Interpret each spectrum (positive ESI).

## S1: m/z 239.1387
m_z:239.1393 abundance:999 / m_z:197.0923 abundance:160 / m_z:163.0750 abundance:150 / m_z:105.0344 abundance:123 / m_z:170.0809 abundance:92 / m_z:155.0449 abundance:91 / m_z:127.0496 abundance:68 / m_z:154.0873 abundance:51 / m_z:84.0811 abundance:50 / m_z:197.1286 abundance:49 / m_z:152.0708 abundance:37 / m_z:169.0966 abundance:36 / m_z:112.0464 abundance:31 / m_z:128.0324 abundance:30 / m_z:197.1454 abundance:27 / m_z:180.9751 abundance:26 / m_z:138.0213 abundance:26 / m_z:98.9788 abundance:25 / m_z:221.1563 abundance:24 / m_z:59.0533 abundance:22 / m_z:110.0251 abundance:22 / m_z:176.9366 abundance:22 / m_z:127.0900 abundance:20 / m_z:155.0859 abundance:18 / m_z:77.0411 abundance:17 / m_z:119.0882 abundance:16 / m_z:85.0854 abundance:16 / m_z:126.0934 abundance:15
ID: Losses from the precursor: C2H2O to 197.1286, C3H6 to 197.0923. By mass alone: 127.0496 C5H7N2O2+, 84.0811 C5H10N+. Commonly read as 84.0811 (lysine or pipecolate immonium), though other structures fit. Formula candidates: C12H19N2O3+, score 0.45. tR 1080 s.

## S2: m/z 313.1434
m_z:149.0228 abundance:999 assignment:C8H5O3+ / m_z:91.0550 abundance:801 assignment:C7H7+ / m_z:313.1445 abundance:395 assignment:C19H21O4+ (precursor) / m_z:205.0853 abundance:284 assignment:C12H13O3+ / m_z:239.0727 abundance:65 / m_z:65.0416 abundance:42 / m_z:234.8927 abundance:28 / m_z:252.8974 abundance:25 / m_z:294.9050 abundance:22
ID: [M+H]+ of C19H20O4; probably Benzyl butyl phthalate, CCCCOC(=O)c1ccccc1C(=O)OCc1ccccc1 or a near isomer. Likely class: Benzene and substituted derivatives. Estimated probability 0.81. tR 1080 s.
Chance of each structure for C19H20O4 [M+H]+: 0.45 Benzyl butyl phthalate, CCCCOC(=O)c1ccccc1C(=O)OCc1ccccc1; 0.55 none of these

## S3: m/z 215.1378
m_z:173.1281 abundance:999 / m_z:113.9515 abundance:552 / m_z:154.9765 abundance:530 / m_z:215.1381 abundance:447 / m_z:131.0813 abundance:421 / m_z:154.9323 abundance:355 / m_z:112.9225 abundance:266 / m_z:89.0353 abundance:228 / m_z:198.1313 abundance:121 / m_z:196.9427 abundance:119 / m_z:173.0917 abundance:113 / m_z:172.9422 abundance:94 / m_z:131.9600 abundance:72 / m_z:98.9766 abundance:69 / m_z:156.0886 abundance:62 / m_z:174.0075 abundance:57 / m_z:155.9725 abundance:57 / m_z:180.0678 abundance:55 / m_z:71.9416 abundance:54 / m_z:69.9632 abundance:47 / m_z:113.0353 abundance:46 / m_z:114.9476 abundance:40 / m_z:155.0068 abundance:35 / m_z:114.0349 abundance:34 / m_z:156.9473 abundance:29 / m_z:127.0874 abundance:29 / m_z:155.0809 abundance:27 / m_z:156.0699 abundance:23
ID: Losses from the precursor: C2H2O to 173.1281, C3H6 to 173.0917. tR 1083 s.

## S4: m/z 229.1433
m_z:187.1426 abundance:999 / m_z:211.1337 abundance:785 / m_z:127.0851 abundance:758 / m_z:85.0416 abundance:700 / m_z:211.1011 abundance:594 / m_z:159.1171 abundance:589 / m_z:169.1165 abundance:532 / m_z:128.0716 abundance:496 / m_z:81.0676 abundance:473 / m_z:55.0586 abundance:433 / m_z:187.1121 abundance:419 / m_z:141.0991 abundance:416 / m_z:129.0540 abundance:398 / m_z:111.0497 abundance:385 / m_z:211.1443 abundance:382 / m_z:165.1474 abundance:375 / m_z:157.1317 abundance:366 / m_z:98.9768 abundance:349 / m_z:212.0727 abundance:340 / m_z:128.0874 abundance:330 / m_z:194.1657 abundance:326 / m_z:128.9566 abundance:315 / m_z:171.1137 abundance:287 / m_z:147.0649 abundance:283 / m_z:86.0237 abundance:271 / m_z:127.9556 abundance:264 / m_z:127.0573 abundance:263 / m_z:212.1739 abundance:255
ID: Not annotated. tR 1085 s.

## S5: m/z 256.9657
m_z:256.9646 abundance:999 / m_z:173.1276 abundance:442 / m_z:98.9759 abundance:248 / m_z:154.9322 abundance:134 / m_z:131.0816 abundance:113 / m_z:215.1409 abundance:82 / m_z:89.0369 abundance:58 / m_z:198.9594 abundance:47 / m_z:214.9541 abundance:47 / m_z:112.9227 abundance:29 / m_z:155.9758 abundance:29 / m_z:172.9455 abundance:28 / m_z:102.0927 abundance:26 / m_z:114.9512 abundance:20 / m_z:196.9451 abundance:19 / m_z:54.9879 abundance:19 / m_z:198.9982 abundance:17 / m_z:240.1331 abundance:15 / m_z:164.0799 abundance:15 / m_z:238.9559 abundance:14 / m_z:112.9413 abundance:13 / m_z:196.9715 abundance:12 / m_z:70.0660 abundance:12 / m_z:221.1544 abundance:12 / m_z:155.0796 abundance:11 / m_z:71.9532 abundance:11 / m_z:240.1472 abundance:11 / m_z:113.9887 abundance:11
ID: Likely inorganic or metal-containing ion. Estimated probability 0.80. tR 1085 s.

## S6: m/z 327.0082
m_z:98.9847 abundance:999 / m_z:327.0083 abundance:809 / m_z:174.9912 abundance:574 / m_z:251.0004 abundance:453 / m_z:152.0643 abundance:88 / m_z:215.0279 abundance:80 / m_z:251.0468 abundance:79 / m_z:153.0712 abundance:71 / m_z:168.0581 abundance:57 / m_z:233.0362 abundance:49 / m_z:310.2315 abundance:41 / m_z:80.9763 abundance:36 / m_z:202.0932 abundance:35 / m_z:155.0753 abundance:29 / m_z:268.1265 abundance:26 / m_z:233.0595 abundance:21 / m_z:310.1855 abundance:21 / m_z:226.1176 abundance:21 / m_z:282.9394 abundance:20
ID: The ion is C9H19Cl3O4P+. This scan alone may not settle the call. tR 1086 s.

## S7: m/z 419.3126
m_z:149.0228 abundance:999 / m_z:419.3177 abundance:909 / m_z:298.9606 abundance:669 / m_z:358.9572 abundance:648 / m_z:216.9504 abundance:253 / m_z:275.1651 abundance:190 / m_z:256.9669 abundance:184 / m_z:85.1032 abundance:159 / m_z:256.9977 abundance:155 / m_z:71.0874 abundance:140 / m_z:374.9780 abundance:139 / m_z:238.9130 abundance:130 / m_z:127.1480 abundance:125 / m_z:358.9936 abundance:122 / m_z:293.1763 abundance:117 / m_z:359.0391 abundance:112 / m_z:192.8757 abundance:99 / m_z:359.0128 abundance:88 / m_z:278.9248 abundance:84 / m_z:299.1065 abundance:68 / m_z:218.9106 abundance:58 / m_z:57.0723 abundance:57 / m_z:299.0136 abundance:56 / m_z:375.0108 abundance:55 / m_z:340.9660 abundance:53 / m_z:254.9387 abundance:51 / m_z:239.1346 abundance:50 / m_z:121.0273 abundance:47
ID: Ion formula probably C26H43O4+. This scan alone may not settle the call. Much of the strong signal is not assigned to this ion. tR 1088 s.

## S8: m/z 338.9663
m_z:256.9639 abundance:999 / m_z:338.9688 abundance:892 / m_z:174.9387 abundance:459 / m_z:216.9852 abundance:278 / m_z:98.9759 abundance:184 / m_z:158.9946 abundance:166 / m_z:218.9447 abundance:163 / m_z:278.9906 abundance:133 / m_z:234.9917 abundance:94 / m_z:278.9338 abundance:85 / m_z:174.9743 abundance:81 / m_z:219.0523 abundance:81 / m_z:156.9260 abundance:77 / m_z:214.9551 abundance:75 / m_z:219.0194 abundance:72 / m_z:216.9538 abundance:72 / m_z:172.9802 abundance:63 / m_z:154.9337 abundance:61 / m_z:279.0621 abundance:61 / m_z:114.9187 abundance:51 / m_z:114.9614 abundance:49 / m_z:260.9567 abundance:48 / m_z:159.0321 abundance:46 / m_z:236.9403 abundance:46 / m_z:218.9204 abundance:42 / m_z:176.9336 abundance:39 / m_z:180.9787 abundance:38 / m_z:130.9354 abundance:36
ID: Likely inorganic or metal-containing ion. This scan alone may not settle the call. Estimated probability 0.67. tR 1094 s.

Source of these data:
Study organism: Homo sapiens
Data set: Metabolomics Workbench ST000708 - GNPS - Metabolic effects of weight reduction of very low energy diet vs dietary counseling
Tags: Metabolomics Workbench, ST000708, MS analysis
